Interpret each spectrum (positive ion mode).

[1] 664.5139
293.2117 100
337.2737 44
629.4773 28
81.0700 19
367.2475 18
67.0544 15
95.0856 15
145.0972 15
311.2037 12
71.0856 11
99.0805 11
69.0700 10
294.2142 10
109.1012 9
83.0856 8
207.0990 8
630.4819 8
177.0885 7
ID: C39H70NO7+; most likely C39H66O7 as [M+NH4]+. No structure assigned. This scan alone may not settle the call. Confidence 0.75. tR 580 s.
Assigned peaks: m/z 67.0544 C5H7+; m/z 69.0700 C5H9+; m/z 71.0856 C5H11+; m/z 81.0700 C6H9+; m/z 83.0856 C6H11+; m/z 95.0856 C7H11+; m/z 99.0805 C6H11O+; m/z 109.1012 C8H13+; m/z 293.2117 C18H29O3+; m/z 337.2737 C21H37O3+; m/z 367.2475 C21H35O5+; m/z 629.4773 C39H65O6+ (loss of H2O + NH3)

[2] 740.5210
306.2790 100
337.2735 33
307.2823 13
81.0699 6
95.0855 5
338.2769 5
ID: C41H75NO8P+; most likely C41H74NO8P as [M+H]+. No structure assigned. Likely class: Glycerophospholipids. Confidence 0.96. tR 581 s.
Assigned peaks: m/z 81.0699 C6H9+; m/z 95.0855 C7H11+; m/z 306.2790 C20H36NO+; m/z 337.2735 C21H37O3+
Structure candidates for C41H74NO8P [M+H]+, most likely first: LNAPE 18:2/N-18:2, CCCCCC=CCC=CCCCCCCCC(=O)NCCOP(=O)(O)OCC(O)COC(=O)CCCCCCCC=CCC=CCCCCC 30%; none of these 70%

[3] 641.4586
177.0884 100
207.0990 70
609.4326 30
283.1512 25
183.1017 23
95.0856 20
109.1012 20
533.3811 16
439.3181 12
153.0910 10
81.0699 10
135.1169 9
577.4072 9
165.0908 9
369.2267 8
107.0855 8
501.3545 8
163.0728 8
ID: Mass differences fit CH4O to 609.4326. Low-mass fragments fit 153.0910 C9H13O2+, 135.1169 C10H15+, 109.1012 C8H13+, 107.0855 C8H11+, 95.0856 C7H11+, 81.0699 C6H9+. No confident formula. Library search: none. tR 582 s.

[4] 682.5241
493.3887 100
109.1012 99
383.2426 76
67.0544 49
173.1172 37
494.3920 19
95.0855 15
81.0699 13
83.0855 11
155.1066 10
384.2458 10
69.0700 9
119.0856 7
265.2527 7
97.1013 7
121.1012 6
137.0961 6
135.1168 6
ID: Best ion formula, uncertain: C39H72NO8+. tR 593 s.
Assigned peaks: m/z 67.0544 C5H7+; m/z 69.0700 C5H9+; m/z 81.0699 C6H9+; m/z 83.0855 C6H11+; m/z 95.0855 C7H11+; m/z 97.1013 C7H13+; m/z 109.1012 C8H13+; m/z 119.0856 C9H11+; m/z 135.1168 C10H15+; m/z 137.0961 C9H13O+; m/z 155.1066 C9H15O2+; m/z 173.1172 C9H17O3+; m/z 265.2527 C18H33O+; m/z 383.2426 C21H35O6+; m/z 493.3887 C30H53O5+ (loss of C9H19NO3)

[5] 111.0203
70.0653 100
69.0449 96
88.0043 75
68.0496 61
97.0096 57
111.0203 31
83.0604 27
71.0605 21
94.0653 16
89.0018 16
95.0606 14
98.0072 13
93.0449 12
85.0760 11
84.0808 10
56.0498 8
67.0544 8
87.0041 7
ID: No confident formula. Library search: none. tR 590 s.

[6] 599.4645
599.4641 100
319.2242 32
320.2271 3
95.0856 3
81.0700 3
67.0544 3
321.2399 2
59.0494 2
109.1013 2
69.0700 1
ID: Best ion formula, uncertain: C36H64NaO5+. tR 579 s.
Assigned peaks: m/z 59.0494 C3H7O+; m/z 67.0544 C5H7+; m/z 69.0700 C5H9+; m/z 81.0700 C6H9+; m/z 95.0856 C7H11+; m/z 109.1013 C8H13+; m/z 319.2242 C18H32NaO3+; m/z 321.2399 C18H34NaO3+; m/z 599.4641 C36H64NaO5+ (precursor)

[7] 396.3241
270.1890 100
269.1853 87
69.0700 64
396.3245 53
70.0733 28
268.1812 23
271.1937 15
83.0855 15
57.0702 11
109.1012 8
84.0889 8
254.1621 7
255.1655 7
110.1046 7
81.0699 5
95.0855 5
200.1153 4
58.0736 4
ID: Low-mass fragments fit 109.1012 C8H13+, 83.0855 C6H11+, 81.0699 C6H9+, 69.0700 C5H9+, 57.0702 C4H9+. No confident formula. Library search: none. tR 592 s.

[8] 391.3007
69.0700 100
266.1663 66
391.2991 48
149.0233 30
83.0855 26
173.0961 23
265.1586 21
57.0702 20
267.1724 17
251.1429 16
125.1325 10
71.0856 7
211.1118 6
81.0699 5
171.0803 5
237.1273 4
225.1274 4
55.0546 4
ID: Low-mass fragments fit 125.1325 C9H17+, 83.0855 C6H11+, 81.0699 C6H9+, 71.0856 C5H11+, 69.0700 C5H9+, 57.0702 C4H9+. Tentative formulas, best first: C28H39O+ (score 0.35, explains 85%). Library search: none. tR 579 s.

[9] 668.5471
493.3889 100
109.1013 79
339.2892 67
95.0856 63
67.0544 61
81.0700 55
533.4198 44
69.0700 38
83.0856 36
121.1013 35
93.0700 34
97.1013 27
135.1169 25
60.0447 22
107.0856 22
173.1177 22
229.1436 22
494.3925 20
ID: Best ion formula, uncertain: C39H74NO7+. Confidence 0.85. tR 588 s.
Assigned peaks: m/z 67.0544 C5H7+; m/z 69.0700 C5H9+; m/z 81.0700 C6H9+; m/z 83.0856 C6H11+; m/z 93.0700 C7H9+; m/z 95.0856 C7H11+; m/z 97.1013 C7H13+; m/z 107.0856 C8H11+; m/z 109.1013 C8H13+; m/z 135.1169 C10H15+; m/z 173.1177 C9H17O3+; m/z 229.1436 C12H21O4+; m/z 339.2892 C21H39O3+; m/z 493.3889 C30H53O5+ (loss of C9H21NO2)

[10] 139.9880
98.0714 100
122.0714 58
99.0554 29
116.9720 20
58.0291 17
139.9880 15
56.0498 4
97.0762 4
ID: No confident formula. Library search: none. tR 590 s.

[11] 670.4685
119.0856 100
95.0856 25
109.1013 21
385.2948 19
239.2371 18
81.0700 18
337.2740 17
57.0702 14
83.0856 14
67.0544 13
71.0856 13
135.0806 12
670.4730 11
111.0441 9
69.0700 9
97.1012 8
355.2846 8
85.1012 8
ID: C40H64NO7+; most likely C40H60O7 as [M+NH4]+. No structure assigned. Confidence 0.77. tR 587 s.
Assigned peaks: m/z 57.0702 C4H9+; m/z 67.0544 C5H7+; m/z 69.0700 C5H9+; m/z 71.0856 C5H11+; m/z 81.0700 C6H9+; m/z 83.0856 C6H11+; m/z 85.1012 C6H13+; m/z 95.0856 C7H11+; m/z 97.1012 C7H13+; m/z 109.1013 C8H13+; m/z 111.0441 C6H7O2+; m/z 119.0856 C9H11+; m/z 135.0806 C9H11O+; m/z 239.2371 C16H31O+; m/z 337.2740 C21H37O3+; m/z 355.2846 C21H39O4+; m/z 385.2948 C22H41O5+; m/z 670.4730 C40H64NO7+ (precursor)

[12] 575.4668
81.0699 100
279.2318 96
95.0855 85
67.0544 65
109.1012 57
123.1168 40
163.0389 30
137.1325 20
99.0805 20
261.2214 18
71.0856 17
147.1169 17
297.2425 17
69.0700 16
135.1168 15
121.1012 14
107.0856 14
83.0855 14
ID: Best ion formula, uncertain: C36H63O5+. This scan alone may not settle the call. Confidence 0.86. tR 581 s.
Assigned peaks: m/z 67.0544 C5H7+; m/z 69.0700 C5H9+; m/z 71.0856 C5H11+; m/z 81.0699 C6H9+; m/z 83.0855 C6H11+; m/z 95.0855 C7H11+; m/z 99.0805 C6H11O+; m/z 107.0856 C8H11+; m/z 109.1012 C8H13+; m/z 123.1168 C9H15+; m/z 135.1168 C10H15+; m/z 137.1325 C10H17+; m/z 147.1169 C11H15+; m/z 163.0389 C9H7O3+; m/z 261.2214 C18H29O+; m/z 279.2318 C18H31O2+; m/z 297.2425 C18H33O3+

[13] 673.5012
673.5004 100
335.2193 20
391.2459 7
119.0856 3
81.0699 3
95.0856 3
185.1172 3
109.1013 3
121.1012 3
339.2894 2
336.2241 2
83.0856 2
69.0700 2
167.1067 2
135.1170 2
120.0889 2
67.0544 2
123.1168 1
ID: Best ion formula, uncertain: C39H70NaO7+. tR 590 s.
Assigned peaks: m/z 67.0544 C5H7+; m/z 69.0700 C5H9+; m/z 81.0699 C6H9+; m/z 83.0856 C6H11+; m/z 95.0856 C7H11+; m/z 109.1013 C8H13+; m/z 119.0856 C9H11+; m/z 123.1168 C9H15+; m/z 135.1170 C10H15+; m/z 167.1067 C10H15O2+; m/z 185.1172 C10H17O3+; m/z 335.2193 C18H32NaO4+; m/z 339.2894 C21H39O3+; m/z 391.2459 C21H36NaO5+; m/z 673.5004 C39H70NaO7+ (precursor)

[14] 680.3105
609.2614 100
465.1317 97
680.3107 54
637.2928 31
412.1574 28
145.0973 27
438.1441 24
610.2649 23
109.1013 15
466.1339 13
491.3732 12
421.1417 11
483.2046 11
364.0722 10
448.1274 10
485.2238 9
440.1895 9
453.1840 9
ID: Low-mass fragments fit 145.0973 C6H13N2O2+, 109.1013 C8H13+. No confident formula. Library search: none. tR 583 s.

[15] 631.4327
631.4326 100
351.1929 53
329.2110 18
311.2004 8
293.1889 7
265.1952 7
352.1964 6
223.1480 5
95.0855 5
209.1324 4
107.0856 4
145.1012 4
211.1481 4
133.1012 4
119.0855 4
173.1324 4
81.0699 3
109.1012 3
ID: C39H60NaO5+; most likely C39H60O5 as [M+Na]+. No structure assigned. Another ion of the same compound would help confirm this. Confidence 0.74. tR 588 s.
Assigned peaks: m/z 81.0699 C6H9+; m/z 95.0855 C7H11+; m/z 107.0856 C8H11+; m/z 109.1012 C8H13+; m/z 119.0855 C9H11+; m/z 133.1012 C10H13+; m/z 145.1012 C11H13+; m/z 173.1324 C13H17+; m/z 209.1324 C16H17+; m/z 211.1481 C16H19+; m/z 223.1480 C17H19+; m/z 265.1952 C20H25+; m/z 311.2004 C21H27O2+; m/z 329.2110 C21H29O3+; m/z 351.1929 C21H28NaO3+; m/z 631.4326 C39H60NaO5+ (precursor)

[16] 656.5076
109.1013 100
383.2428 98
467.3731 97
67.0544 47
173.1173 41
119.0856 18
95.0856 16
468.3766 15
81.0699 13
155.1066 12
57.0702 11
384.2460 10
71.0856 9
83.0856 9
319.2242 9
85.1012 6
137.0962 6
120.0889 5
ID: Best ion formula, uncertain: C37H70NO8+. tR 590 s.
Assigned peaks: m/z 57.0702 C4H9+; m/z 67.0544 C5H7+; m/z 71.0856 C5H11+; m/z 81.0699 C6H9+; m/z 83.0856 C6H11+; m/z 85.1012 C6H13+; m/z 95.0856 C7H11+; m/z 109.1013 C8H13+; m/z 119.0856 C9H11+; m/z 137.0962 C9H13O+; m/z 155.1066 C9H15O2+; m/z 173.1173 C9H17O3+; m/z 383.2428 C21H35O6+; m/z 467.3731 C28H51O5+ (loss of C9H19NO3)

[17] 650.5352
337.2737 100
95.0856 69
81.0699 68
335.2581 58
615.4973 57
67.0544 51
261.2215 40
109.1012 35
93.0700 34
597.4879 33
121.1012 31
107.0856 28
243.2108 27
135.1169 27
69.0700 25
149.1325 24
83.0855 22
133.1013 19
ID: Best ion formula, uncertain: C39H72NO6+. tR 591 s.
Assigned peaks: m/z 67.0544 C5H7+; m/z 69.0700 C5H9+; m/z 81.0699 C6H9+; m/z 83.0855 C6H11+; m/z 93.0700 C7H9+; m/z 95.0856 C7H11+; m/z 107.0856 C8H11+; m/z 109.1012 C8H13+; m/z 133.1013 C10H13+; m/z 135.1169 C10H15+; m/z 149.1325 C11H17+; m/z 243.2108 C18H27+; m/z 261.2215 C18H29O+; m/z 335.2581 C21H35O3+; m/z 337.2737 C21H37O3+; m/z 597.4879 C39H65O4+ (loss of 2 H2O + NH3); m/z 615.4973 C39H67O5+ (loss of H2O + NH3)

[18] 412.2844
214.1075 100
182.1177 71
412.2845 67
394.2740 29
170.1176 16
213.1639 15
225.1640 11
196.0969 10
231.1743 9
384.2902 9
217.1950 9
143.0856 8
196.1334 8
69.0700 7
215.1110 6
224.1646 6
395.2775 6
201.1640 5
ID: The ion is C26H38NO3+. Likely class: Prenol lipids. Confidence 0.99. tR 591 s.
Assigned peaks: m/z 69.0700 C5H9+; m/z 143.0856 C11H11+; m/z 170.1176 C9H16NO2+; m/z 182.1177 C10H16NO2+; m/z 196.0969 C10H14NO3+; m/z 196.1334 C11H18NO2+; m/z 201.1640 C15H21+; m/z 213.1639 C16H21+ (loss of C10H17NO3); m/z 217.1950 C16H25+ (loss of C10H13NO3); m/z 224.1646 C13H22NO2+ (loss of C13H16O); m/z 225.1640 C17H21+ (loss of C9H17NO3); m/z 231.1743 C16H23O+ (loss of C10H15NO2); m/z 384.2902 C25H38NO2+ (loss of CO); m/z 394.2740 C26H36NO2+ (loss of H2O); m/z 412.2845 C26H38NO3+ (precursor)

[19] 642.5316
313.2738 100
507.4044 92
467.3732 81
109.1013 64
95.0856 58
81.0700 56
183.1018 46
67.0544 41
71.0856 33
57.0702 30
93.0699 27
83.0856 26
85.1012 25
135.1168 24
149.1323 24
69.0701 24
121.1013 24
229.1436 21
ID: Best ion formula, uncertain: C37H72NO7+. Confidence 0.69. tR 589 s.
Assigned peaks: m/z 57.0702 C4H9+; m/z 67.0544 C5H7+; m/z 69.0701 C5H9+; m/z 71.0856 C5H11+; m/z 81.0700 C6H9+; m/z 83.0856 C6H11+; m/z 85.1012 C6H13+; m/z 93.0699 C7H9+; m/z 95.0856 C7H11+; m/z 109.1013 C8H13+; m/z 135.1168 C10H15+; m/z 149.1323 C11H17+; m/z 183.1018 C10H15O3+; m/z 229.1436 C12H21O4+; m/z 313.2738 C19H37O3+; m/z 467.3732 C28H51O5+ (loss of C9H21NO2)

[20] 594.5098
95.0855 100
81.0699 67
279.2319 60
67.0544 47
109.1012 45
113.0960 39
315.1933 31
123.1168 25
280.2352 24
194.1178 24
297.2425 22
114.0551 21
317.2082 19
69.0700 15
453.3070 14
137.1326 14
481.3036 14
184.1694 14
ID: Best ion formula, uncertain: C36H68NO5+. Confidence 0.52. tR 580 s.
Assigned peaks: m/z 67.0544 C5H7+; m/z 69.0700 C5H9+; m/z 81.0699 C6H9+; m/z 95.0855 C7H11+; m/z 109.1012 C8H13+; m/z 113.0960 C7H13O+; m/z 123.1168 C9H15+; m/z 137.1326 C10H17+; m/z 184.1694 C11H22NO+; m/z 194.1178 C11H16NO2+; m/z 279.2319 C18H31O2+; m/z 297.2425 C18H33O3+

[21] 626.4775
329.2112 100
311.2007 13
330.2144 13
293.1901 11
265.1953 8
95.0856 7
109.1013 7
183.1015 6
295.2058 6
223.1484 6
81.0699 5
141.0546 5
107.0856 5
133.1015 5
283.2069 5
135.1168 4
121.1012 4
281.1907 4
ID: C39H64NO5+; most likely C39H60O5 as [M+NH4]+. No structure assigned. Confidence 0.80. tR 588 s.
Assigned peaks: m/z 81.0699 C6H9+; m/z 95.0856 C7H11+; m/z 107.0856 C8H11+; m/z 109.1013 C8H13+; m/z 133.1015 C10H13+; m/z 135.1168 C10H15+; m/z 141.0546 C7H9O3+; m/z 183.1015 C10H15O3+; m/z 223.1484 C17H19+; m/z 265.1953 C20H25+; m/z 281.1907 C20H25O+; m/z 293.1901 C21H25O+; m/z 295.2058 C21H27O+; m/z 311.2007 C21H27O2+; m/z 329.2112 C21H29O3+

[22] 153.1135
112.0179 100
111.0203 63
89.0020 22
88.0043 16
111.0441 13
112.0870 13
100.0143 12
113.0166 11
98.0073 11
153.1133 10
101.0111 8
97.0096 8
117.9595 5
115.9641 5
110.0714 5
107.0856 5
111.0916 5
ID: The ion is C7H13N4+. This scan alone may not settle the call. Much of the strong signal is not assigned to this ion. tR 591 s.

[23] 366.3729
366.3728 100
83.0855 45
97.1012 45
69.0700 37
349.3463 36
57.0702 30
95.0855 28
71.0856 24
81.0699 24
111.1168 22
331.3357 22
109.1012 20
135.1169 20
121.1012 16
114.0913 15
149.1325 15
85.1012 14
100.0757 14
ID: C24H48NO+; most likely C24H47NO as [M+H]+. No structure assigned. Confidence 0.95. tR 587 s.
Assigned peaks: m/z 57.0702 C4H9+; m/z 69.0700 C5H9+; m/z 71.0856 C5H11+; m/z 81.0699 C6H9+; m/z 83.0855 C6H11+; m/z 85.1012 C6H13+; m/z 95.0855 C7H11+; m/z 97.1012 C7H13+; m/z 100.0757 C5H10NO+; m/z 109.1012 C8H13+; m/z 111.1168 C8H15+; m/z 114.0913 C6H12NO+; m/z 135.1169 C10H15+; m/z 149.1325 C11H17+; m/z 331.3357 C24H43+ (loss of H2O + NH3); m/z 349.3463 C24H45O+ (loss of NH3); m/z 366.3728 C24H48NO+ (precursor)

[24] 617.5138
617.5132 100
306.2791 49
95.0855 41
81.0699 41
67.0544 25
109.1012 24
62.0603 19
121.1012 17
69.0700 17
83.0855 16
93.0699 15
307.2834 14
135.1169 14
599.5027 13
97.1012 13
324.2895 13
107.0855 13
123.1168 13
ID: Best ion formula, uncertain: C39H69O5+. Confidence 0.70. tR 582 s.
Assigned peaks: m/z 67.0544 C5H7+; m/z 69.0700 C5H9+; m/z 81.0699 C6H9+; m/z 83.0855 C6H11+; m/z 93.0699 C7H9+; m/z 95.0855 C7H11+; m/z 97.1012 C7H13+; m/z 107.0855 C8H11+; m/z 109.1012 C8H13+; m/z 123.1168 C9H15+; m/z 135.1169 C10H15+; m/z 599.5027 C39H67O4+ (loss of H2O); m/z 617.5132 C39H69O5+ (precursor)

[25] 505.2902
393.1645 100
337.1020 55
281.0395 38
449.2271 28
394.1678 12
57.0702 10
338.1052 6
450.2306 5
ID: Best ion formula, uncertain: C29H46O3PS+. Confidence 0.73. tR 579 s.
Assigned peaks: m/z 57.0702 C4H9+; m/z 281.0395 C13H14O3PS+; m/z 337.1020 C17H22O3PS+ (loss of C12H24); m/z 393.1645 C21H30O3PS+ (loss of C8H16); m/z 449.2271 C25H38O3PS+ (loss of C4H8)
Structure candidates for C29H45O3PS [M+H]+, most likely first: CSP(=O)(Oc1ccc(C(C)(C)C)cc1C(C)(C)C)Oc1ccc(C(C)(C)C)cc1C(C)(C)C (in silico) 16%; none of these 84%

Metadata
Source: Alternaria
Instrument: Q Exactive
Run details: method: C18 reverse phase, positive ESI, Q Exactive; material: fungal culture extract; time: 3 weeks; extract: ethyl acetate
Project: Chemical and Genetic Fungal Diversity
